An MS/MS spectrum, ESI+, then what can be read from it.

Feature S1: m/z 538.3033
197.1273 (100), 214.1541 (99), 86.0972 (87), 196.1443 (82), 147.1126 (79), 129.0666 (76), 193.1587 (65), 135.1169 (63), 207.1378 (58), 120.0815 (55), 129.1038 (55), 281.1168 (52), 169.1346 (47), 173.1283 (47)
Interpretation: By mass alone: 173.1283 C8H17N2O2+, 147.1126 C6H15N2O2+, 135.1169 C10H15+. RT = 181 s

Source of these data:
Source given for the study: food metagenome
Mass spectrometer: maXis
Method: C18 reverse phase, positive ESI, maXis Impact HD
Strain: apple variety Ribston Pippen
Extract: methanol
Latitude and longitude as deposited: 33.07 N, 116.59 W
Time: day 10 of fermentation
Material: supernatant from fermenting juice
Project: GFOP - Food - Plate1-26;28
